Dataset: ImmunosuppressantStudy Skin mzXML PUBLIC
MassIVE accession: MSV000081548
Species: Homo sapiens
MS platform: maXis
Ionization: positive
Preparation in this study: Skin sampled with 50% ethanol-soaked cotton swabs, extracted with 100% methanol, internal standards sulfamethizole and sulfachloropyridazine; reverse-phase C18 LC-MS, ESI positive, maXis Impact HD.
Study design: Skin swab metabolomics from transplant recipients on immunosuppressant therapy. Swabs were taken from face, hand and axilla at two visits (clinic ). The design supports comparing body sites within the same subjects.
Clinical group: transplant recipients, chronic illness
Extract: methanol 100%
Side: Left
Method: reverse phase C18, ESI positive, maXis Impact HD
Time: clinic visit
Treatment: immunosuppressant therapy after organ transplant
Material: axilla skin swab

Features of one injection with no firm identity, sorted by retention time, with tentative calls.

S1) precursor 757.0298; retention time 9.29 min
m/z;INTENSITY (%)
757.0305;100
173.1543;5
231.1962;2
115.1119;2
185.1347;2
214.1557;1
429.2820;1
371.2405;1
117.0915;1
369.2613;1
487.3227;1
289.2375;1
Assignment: By mass alone: 117.0915 C6H13O2+.

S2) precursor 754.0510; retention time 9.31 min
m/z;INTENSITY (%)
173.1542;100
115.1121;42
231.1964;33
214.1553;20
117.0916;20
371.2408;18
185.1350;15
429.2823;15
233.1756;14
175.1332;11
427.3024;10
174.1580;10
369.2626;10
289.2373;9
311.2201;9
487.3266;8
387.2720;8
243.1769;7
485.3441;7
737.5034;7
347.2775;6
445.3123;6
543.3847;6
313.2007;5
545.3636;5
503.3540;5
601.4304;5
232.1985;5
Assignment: By mass alone: 117.0916 C6H13O2+, 115.1121 C7H15O+.

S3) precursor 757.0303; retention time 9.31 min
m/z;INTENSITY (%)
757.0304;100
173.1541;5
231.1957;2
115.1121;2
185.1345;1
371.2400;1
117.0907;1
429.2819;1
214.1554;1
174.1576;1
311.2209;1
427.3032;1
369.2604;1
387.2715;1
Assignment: By mass alone: 115.1121 C7H15O+.

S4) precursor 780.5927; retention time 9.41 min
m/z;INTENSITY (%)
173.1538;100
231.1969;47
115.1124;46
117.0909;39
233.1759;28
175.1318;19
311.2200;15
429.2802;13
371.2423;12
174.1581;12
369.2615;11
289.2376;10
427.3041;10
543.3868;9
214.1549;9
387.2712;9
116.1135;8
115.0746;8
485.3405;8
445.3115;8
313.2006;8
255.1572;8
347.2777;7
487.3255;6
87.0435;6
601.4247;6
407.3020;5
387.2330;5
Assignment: By mass alone: 115.1124 C7H15O+, 87.0435 C4H7O2+.

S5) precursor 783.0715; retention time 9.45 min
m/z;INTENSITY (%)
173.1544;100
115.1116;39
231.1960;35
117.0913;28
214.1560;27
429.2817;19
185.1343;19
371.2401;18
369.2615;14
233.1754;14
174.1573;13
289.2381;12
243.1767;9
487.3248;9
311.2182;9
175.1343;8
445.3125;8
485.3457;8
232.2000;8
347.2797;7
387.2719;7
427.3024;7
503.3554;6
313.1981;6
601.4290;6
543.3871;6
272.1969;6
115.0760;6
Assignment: By mass alone: 115.0760 C6H11O2+.

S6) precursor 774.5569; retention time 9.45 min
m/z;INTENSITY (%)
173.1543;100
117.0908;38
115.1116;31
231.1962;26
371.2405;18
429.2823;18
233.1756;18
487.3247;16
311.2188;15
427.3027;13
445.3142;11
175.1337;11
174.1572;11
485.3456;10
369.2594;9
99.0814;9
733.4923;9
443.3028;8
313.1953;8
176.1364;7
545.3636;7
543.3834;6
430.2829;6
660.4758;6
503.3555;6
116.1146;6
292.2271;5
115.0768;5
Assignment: By mass alone: 99.0814 C6H11O+.

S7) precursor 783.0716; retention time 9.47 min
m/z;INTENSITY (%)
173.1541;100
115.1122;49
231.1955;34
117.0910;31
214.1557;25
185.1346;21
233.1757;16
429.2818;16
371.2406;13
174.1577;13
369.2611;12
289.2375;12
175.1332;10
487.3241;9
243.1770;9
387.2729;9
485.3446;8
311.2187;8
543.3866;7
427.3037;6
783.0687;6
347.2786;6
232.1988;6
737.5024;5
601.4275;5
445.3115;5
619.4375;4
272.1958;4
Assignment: By mass alone: 115.1122 C7H15O+.

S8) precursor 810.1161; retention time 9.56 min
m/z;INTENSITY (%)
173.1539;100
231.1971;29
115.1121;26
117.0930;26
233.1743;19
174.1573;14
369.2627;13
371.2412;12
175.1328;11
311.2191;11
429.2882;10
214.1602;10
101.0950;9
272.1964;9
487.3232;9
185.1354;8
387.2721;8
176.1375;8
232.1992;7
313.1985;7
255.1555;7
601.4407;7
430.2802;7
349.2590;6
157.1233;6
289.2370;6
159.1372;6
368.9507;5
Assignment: By mass alone: 157.1233 C9H17O2+, 115.1121 C7H15O+.

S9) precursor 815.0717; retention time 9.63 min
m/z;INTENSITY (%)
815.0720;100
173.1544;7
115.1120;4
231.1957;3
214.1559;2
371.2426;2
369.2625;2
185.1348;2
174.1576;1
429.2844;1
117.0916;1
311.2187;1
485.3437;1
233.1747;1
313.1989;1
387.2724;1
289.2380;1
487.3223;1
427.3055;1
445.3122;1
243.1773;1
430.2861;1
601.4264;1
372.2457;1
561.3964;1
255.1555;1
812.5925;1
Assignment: By mass alone: 117.0916 C6H13O2+.

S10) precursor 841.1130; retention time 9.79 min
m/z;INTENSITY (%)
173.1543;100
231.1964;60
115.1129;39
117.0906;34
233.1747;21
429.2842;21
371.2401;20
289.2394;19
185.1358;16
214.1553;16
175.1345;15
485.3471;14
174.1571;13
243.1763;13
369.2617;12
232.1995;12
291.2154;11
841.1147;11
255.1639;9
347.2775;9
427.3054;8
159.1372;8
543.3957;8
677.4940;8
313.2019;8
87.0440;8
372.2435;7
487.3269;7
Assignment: By mass alone: 87.0440 C4H7O2+.

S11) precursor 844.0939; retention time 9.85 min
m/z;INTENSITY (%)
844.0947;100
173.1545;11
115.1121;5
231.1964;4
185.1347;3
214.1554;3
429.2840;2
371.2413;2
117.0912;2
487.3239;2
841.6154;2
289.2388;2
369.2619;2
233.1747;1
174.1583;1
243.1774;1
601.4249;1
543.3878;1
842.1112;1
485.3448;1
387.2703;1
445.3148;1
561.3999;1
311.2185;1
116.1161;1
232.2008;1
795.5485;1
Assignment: By mass alone: 115.1121 C7H15O+.

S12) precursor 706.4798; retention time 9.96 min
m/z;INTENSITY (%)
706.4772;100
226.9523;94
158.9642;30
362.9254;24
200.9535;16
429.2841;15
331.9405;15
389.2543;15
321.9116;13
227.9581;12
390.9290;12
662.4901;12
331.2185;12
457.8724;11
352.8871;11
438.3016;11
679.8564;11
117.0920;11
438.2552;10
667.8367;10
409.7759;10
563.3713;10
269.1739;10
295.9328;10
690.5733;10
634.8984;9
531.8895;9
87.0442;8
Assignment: Neutral losses: CO2 to 662.4901. By mass alone: 117.0920 C6H13O2+, 87.0442 C4H7O2+.
